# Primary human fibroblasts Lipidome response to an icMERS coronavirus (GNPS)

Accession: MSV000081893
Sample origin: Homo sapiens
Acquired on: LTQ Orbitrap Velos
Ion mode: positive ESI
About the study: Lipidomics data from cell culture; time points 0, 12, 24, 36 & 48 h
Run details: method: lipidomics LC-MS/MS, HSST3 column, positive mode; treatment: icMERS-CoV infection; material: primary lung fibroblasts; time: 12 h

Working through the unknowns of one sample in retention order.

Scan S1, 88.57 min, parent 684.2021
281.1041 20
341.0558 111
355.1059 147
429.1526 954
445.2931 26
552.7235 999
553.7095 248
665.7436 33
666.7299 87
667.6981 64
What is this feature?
Reads as siloxane background ion. A better scan would help confirm this.

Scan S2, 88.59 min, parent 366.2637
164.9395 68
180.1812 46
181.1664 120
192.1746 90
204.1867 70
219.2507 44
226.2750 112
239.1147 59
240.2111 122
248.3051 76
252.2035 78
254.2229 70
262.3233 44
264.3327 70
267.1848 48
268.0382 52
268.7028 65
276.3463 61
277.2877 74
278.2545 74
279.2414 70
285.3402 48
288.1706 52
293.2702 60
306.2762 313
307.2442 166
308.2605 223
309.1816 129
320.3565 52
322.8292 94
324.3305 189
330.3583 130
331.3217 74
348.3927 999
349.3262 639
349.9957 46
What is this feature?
Ion formula probably C21H36NO4+. A better scan would help confirm this. Some main peaks are unassigned, so the spectrum may be mixed.

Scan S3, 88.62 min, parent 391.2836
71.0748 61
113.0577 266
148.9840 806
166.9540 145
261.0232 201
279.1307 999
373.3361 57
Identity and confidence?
Ion formula probably C24H39O4+. A better scan would help confirm this. Some main peaks are unassigned, so the spectrum may be mixed.

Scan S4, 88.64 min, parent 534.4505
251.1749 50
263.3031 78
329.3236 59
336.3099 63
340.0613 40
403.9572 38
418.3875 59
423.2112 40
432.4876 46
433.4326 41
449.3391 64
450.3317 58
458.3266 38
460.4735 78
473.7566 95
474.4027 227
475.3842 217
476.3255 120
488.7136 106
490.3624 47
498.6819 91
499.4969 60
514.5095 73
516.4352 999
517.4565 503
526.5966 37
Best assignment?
Ion formula probably C33H60NO4+. A better scan would help confirm this.

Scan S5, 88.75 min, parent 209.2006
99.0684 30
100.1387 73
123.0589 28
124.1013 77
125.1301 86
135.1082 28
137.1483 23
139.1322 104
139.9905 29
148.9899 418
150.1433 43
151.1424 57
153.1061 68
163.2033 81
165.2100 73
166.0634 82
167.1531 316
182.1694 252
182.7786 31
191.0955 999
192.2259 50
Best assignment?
Ion formula C13H25N2+; adduct and structure open. A better scan would help confirm this. Some main peaks are unassigned, so the spectrum may be mixed.

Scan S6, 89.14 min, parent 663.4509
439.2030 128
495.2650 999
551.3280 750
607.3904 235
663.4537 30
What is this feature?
Likely Tris(2,4-di-tert-butylphenyl)phosphate, CC(C)(C)c1ccc(OP(=O)(Oc2ccc(C(C)(C)C)cc2C(C)(C)C)Oc2ccc(C(C)(C)C)cc2C(C)(C)C)c(C(C)(C)C)c1 or a close isomer (C42H63O4P, [M+H]+). Class: Organic phosphoric acids and derivatives.
Assigned peaks: 663.4537 C42H64O4P+ precursor | 607.3904 C38H56O4P+ (loss of C4H8) | 551.3280 C34H48O4P+ | 495.2650 C30H40O4P+ | 439.2030 C26H32O4P+
Ranked candidates for C42H63O4P [M+H]+: Tris(2,4-di-tert-butylphenyl)phosphate, CC(C)(C)c1ccc(OP(=O)(Oc2ccc(C(C)(C)C)cc2C(C)(C)C)Oc2ccc(C(C)(C)C)cc2C(C)(C)C)c(C(C)(C)C)c1, p=0.49 | tris(3,5-ditert-butylphenyl) phosphate, CC(C)(C)c1cc(OP(=O)(Oc2cc(C(C)(C)C)cc(C(C)(C)C)c2)Oc2cc(C(C)(C)C)cc(C(C)(C)C)c2)cc(C(C)(C)C)c1, p=0.04 | something else, p=0.47

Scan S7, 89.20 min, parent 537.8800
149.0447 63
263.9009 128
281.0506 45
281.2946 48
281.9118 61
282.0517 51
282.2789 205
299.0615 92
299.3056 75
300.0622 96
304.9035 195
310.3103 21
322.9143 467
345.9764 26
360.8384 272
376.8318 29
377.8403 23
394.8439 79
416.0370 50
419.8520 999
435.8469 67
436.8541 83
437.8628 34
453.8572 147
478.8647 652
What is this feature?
Reads as inorganic or metal-containing ion.

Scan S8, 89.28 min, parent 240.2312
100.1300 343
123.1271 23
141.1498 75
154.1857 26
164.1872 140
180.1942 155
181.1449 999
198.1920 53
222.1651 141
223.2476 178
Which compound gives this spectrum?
Ion formula probably C15H30NO+. A better scan would help confirm this.

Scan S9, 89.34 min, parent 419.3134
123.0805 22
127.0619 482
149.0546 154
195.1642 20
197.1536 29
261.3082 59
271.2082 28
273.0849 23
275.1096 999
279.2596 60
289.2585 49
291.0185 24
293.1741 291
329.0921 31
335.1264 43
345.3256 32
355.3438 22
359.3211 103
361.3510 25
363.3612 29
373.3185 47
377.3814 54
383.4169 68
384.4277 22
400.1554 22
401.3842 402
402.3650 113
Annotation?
Ion formula probably C26H43O4+. A better scan would help confirm this. Some main peaks are unassigned, so the spectrum may be mixed.

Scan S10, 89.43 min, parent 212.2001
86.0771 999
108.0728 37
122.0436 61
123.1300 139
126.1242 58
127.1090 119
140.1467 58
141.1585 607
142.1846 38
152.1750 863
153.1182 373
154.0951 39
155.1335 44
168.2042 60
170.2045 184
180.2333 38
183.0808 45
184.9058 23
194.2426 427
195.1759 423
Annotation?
Ion formula probably C13H26NO+. A better scan would help confirm this. Some main peaks are unassigned, so the spectrum may be mixed.

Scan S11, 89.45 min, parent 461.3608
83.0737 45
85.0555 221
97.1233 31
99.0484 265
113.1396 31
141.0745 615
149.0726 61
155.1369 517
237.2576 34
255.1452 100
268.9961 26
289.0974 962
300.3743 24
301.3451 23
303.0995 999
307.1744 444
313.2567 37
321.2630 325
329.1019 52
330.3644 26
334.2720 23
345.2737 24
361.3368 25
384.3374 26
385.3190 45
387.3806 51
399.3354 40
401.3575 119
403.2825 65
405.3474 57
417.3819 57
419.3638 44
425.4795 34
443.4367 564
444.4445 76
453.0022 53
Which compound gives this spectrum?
Ion formula probably C29H49O4+. A better scan would help confirm this. Some main peaks are unassigned, so the spectrum may be mixed.

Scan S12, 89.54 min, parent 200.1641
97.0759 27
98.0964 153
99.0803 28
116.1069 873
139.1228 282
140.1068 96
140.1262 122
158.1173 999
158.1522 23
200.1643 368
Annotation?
C11H22NO2+; most likely C11H21NO2 as [M+H]+. No structure assigned.
Assigned peaks: 200.1643 C11H22NO2+ precursor | 158.1173 C8H16NO2+ (loss of C3H6) | 140.1068 C8H14NO+ (loss of C3H8O) | 116.1069 C6H14NO+ (loss of C5H8O) | 98.0964 C6H12N+

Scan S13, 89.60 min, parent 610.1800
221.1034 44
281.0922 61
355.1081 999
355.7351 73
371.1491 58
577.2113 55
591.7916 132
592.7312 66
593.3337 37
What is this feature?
Reads as siloxane background ion. A better scan would help confirm this.

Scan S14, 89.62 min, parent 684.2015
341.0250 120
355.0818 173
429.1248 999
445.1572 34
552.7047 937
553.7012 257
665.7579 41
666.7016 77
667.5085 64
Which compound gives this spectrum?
Reads as siloxane background ion. A better scan would help confirm this.

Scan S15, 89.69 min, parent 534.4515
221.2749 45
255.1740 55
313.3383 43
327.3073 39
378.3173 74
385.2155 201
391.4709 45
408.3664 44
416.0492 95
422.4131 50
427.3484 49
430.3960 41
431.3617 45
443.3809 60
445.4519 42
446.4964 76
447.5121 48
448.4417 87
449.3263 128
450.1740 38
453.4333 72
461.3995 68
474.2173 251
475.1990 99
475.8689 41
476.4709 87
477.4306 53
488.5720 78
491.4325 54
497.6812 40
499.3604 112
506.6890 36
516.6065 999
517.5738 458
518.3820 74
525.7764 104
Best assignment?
Ion formula probably C33H60NO4+. A better scan would help confirm this.

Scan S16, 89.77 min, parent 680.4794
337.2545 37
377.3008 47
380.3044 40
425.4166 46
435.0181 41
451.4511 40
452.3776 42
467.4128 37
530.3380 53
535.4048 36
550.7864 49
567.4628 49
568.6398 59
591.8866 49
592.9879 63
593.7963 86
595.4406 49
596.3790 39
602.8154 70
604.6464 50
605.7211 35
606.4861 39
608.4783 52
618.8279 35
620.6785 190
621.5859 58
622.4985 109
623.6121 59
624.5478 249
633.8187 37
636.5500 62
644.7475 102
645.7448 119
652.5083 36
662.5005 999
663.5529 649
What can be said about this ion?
Ion formula probably C42H67NO4P+. Another ion of the same compound would help confirm this. Some main peaks are unassigned, so the spectrum may be mixed.
